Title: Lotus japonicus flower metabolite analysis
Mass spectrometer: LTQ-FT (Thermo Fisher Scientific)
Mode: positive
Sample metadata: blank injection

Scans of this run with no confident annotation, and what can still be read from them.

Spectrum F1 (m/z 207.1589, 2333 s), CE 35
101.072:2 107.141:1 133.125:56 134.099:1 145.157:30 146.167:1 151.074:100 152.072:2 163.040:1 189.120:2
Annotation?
Best ion formula, uncertain: C10H23O4+. A better scan would help confirm this. Much of the strong signal is not assigned to this ion.

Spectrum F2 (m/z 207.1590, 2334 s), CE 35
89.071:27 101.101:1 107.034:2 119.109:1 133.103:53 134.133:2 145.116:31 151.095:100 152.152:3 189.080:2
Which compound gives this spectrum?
Best ion formula, uncertain: C10H23O4+. A better scan would help confirm this.

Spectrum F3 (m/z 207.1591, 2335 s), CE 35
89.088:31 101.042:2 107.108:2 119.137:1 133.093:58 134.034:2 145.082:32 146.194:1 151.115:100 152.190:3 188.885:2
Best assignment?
Best ion formula, uncertain: C10H23O4+. A better scan would help confirm this. Much of the strong signal is not assigned to this ion.

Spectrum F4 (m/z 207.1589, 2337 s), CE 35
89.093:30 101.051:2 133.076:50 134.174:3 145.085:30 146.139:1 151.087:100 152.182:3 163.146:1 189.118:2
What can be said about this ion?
Best ion formula, uncertain: C10H23O4+. A better scan would help confirm this. Much of the strong signal is not assigned to this ion.

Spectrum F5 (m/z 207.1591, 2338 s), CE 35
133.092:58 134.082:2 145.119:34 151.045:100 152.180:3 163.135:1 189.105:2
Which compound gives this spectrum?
Best ion formula, uncertain: C10H23O4+. A better scan would help confirm this. Much of the strong signal is not assigned to this ion.

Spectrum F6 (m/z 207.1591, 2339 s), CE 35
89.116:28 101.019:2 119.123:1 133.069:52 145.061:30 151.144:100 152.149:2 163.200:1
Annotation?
Best ion formula, uncertain: C10H23O4+. A better scan would help confirm this. Much of the strong signal is not assigned to this ion.

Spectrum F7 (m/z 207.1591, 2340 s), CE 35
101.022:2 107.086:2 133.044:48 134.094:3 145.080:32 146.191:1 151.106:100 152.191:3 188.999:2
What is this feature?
Best ion formula, uncertain: C10H23O4+. A better scan would help confirm this. Much of the strong signal is not assigned to this ion.

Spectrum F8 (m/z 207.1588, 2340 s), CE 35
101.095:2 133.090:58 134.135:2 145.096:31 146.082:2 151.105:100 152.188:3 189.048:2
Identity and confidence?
Best ion formula, uncertain: C10H23O4+. A better scan would help confirm this. Much of the strong signal is not assigned to this ion.
